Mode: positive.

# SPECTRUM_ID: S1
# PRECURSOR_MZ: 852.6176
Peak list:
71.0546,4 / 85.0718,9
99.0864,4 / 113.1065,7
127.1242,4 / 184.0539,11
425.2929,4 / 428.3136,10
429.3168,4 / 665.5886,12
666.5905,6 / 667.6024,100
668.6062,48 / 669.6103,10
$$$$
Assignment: Best ion formula, uncertain: C48H87NO9P+. (p = 0.52). It comes off at 469 s.
Fragment ions: 428.3136 = C20H47NO6P+; 665.5886 = C45H77O3+; 667.6024 = C45H79O3+

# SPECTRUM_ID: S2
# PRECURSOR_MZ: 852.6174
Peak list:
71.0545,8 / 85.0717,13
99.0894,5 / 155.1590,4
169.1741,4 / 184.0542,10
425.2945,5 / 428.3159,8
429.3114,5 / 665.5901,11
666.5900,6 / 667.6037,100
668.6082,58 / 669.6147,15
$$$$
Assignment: Best ion formula, uncertain: C48H87NO9P+. (p = 0.52). It comes off at 470 s.
Fragment ions: 428.3159 = C27H42NO3+; 429.3114 = C24H46O4P+; 667.6037 = C45H79O3+; 668.6082 = C41H83NO3P+

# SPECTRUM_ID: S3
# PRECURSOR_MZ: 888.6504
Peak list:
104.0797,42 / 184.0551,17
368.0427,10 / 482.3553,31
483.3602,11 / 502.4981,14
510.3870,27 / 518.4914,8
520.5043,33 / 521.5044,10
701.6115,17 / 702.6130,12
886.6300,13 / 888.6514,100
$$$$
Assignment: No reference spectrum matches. No confident formula. It comes off at 493 s.

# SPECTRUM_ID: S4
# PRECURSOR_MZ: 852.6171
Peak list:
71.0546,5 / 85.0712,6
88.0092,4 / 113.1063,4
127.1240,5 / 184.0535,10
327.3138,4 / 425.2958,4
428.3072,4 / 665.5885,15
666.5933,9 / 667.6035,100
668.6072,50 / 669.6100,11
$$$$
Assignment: Best ion formula, uncertain: C48H87NO9P+. (p = 0.52). It comes off at 503 s.
Fragment ions: 665.5885 = C45H77O3+; 666.5933 = C41H81NO3P+; 667.6035 = C45H79O3+

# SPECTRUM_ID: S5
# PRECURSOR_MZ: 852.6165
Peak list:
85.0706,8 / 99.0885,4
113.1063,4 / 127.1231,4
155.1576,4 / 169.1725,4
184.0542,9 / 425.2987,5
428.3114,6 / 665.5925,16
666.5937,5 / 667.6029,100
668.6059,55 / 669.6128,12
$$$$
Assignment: Best ion formula, uncertain: C48H87NO9P+. (p = 0.52). It comes off at 504 s.
Fragment ions: 667.6029 = C45H79O3+

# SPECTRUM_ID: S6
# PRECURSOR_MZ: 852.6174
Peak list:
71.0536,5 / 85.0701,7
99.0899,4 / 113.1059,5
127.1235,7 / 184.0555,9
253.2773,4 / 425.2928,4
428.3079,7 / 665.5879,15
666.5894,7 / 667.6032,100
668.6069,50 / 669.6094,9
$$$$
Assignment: Best ion formula, uncertain: C48H87NO9P+. (p = 0.52). It comes off at 506 s.
Fragment ions: 665.5879 = C45H77O3+; 667.6032 = C45H79O3+

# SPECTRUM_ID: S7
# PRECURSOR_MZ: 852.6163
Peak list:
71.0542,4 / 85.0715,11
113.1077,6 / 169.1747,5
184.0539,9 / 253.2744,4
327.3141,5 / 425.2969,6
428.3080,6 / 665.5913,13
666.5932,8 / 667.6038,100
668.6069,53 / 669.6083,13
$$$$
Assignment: Best ion formula, uncertain: C48H87NO9P+. (p = 0.52). It comes off at 509 s.
Fragment ions: 666.5932 = C41H81NO3P+; 667.6038 = C45H79O3+

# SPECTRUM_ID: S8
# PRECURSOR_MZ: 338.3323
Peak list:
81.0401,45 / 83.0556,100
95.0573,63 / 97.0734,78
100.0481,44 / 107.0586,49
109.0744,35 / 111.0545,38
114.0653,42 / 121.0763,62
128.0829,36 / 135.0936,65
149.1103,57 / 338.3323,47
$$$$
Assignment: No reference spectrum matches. No confident formula. By mass alone: 121.0763 C7H9N2+. It comes off at 524 s.

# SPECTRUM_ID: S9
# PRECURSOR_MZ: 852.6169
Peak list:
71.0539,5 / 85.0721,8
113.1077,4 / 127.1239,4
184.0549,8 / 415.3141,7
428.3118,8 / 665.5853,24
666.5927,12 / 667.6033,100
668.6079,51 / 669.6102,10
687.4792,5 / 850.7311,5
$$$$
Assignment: Best ion formula, uncertain: C48H87NO9P+. (p = 0.52). It comes off at 541 s.
Fragment ions: 666.5927 = C41H81NO3P+; 667.6033 = C45H79O3+; 668.6079 = C45H80O3+•

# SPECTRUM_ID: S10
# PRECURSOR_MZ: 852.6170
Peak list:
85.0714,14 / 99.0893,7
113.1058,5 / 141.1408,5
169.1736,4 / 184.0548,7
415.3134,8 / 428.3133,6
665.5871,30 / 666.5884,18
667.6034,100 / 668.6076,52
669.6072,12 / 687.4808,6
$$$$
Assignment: Best ion formula, uncertain: C48H87NO9P+. (p = 0.52). It comes off at 542 s.
Fragment ions: 428.3133 = C20H47NO6P+; 665.5871 = C45H77O3+; 667.6034 = C45H79O3+

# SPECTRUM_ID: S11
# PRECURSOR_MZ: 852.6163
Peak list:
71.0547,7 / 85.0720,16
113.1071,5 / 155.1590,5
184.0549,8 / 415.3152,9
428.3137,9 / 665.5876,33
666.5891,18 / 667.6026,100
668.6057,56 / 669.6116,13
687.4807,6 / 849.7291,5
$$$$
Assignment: Best ion formula, uncertain: C48H87NO9P+. (p = 0.52). It comes off at 545 s.
Fragment ions: 428.3137 = C20H47NO6P+; 665.5876 = C45H77O3+; 667.6026 = C45H79O3+

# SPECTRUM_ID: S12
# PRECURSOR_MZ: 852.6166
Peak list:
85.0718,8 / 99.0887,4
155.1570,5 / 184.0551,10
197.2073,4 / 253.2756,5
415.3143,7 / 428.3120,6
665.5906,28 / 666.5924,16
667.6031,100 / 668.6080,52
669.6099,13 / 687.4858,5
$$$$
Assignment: Best ion formula, uncertain: C48H87NO9P+. (p = 0.52). It comes off at 547 s.
Fragment ions: 666.5924 = C41H81NO3P+; 667.6031 = C45H79O3+; 668.6080 = C45H80O3+•

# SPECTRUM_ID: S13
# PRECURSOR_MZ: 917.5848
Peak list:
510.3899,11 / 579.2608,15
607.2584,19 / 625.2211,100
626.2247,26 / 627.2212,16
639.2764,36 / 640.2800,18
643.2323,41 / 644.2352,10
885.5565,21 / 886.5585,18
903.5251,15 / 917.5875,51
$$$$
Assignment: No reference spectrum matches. No confident formula. Neutral losses: CH4O to 885.5565. It comes off at 552 s.

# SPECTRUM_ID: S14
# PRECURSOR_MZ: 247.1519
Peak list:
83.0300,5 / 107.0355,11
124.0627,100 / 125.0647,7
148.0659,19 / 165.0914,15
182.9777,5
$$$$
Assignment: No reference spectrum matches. No confident formula. It comes off at 553 s.

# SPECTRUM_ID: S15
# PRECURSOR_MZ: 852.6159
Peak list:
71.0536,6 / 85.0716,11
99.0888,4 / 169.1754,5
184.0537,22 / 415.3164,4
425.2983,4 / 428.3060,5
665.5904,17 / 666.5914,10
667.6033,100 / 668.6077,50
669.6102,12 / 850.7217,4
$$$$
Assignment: Best ion formula, uncertain: C48H87NO9P+. It comes off at 578 s.

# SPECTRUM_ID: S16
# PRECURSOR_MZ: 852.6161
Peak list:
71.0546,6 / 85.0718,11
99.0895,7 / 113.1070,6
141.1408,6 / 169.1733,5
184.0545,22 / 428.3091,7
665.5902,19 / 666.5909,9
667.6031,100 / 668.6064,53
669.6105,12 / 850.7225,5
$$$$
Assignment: Best ion formula, uncertain: C48H87NO9P+. It comes off at 581 s.

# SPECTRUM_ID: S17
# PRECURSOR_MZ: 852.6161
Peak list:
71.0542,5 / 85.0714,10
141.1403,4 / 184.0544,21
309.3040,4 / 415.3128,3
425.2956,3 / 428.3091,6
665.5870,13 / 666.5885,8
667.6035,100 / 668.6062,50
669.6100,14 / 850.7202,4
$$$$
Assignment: Best ion formula, uncertain: C48H87NO9P+. (p = 0.52). It comes off at 583 s.
Fragment ions: 665.5870 = C45H77O3+; 667.6035 = C45H79O3+

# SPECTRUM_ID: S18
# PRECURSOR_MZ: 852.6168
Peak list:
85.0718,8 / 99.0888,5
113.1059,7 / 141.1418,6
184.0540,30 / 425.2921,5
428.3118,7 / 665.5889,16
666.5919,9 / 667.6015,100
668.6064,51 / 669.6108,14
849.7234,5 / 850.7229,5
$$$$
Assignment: Best ion formula, uncertain: C48H87NO9P+. (p = 0.52). It comes off at 584 s.
Fragment ions: 665.5889 = C45H77O3+; 667.6015 = C45H79O3+

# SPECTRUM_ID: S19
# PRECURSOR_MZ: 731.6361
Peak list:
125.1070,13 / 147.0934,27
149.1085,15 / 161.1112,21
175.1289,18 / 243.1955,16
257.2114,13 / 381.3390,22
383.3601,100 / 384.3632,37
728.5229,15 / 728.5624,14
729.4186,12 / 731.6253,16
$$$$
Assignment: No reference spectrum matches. No confident formula. By mass alone: 125.1070 C7H13N2+. It comes off at 611 s.

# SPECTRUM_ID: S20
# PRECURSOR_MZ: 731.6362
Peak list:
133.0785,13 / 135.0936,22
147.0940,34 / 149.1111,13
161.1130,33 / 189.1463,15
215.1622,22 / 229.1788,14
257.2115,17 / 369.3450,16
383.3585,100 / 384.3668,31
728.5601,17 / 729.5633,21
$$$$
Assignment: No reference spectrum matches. No confident formula. It comes off at 614 s.

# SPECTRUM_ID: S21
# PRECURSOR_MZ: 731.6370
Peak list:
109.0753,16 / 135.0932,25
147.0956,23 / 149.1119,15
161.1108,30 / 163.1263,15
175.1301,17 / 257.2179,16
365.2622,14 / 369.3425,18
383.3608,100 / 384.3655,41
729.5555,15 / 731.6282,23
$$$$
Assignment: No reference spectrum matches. No confident formula. It comes off at 616 s.

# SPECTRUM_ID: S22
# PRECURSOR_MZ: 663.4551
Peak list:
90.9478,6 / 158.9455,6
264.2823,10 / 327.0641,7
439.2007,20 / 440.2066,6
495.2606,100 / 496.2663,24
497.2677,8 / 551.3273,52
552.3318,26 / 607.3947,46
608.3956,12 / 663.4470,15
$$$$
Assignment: Ion formula C42H64O4P+; adduct and structure open. This scan alone may not settle the call. It comes off at 663 s.

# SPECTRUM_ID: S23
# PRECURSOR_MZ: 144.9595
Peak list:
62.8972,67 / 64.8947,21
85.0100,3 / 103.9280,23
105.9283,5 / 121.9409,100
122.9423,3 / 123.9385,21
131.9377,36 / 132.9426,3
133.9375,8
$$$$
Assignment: Likely inorganic or metal-containing ion. (p = 0.80). It comes off at 730 s.

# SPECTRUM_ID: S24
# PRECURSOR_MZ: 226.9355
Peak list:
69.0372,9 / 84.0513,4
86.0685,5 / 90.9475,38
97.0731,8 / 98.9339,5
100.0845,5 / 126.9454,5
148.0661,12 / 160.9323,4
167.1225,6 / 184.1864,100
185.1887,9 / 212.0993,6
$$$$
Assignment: Likely inorganic or metal-containing ion. This scan alone may not settle the call. (p = 0.78). It comes off at 731 s.

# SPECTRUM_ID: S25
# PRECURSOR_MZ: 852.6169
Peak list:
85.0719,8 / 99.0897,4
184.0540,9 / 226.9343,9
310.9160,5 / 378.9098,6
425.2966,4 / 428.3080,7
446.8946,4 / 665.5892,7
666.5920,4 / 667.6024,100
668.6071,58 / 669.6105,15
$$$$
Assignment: Best ion formula, uncertain: C48H87NO9P+. (p = 0.52). It comes off at 731 s.
Fragment ions: 667.6024 = C45H79O3+

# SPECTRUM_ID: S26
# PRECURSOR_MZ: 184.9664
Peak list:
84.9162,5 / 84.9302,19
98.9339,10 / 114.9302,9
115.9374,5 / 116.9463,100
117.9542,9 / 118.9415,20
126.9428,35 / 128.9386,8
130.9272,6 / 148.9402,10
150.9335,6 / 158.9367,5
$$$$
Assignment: Likely inorganic or metal-containing ion. (p = 0.80). It comes off at 738 s.

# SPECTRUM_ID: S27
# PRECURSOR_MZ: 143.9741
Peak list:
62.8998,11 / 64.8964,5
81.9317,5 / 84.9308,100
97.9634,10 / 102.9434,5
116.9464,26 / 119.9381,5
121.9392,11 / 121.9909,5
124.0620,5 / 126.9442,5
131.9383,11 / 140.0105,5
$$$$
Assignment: Likely inorganic or metal-containing ion. (p = 0.80). It comes off at 739 s.

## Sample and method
MS platform: maXis
Study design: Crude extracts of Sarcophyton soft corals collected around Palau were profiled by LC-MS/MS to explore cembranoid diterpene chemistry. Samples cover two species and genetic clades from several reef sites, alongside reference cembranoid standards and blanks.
This injection: run type: blank; method: C18 reverse phase, ESI positive, maXis
Project: Sarcophyton coral samples from Palau
Repository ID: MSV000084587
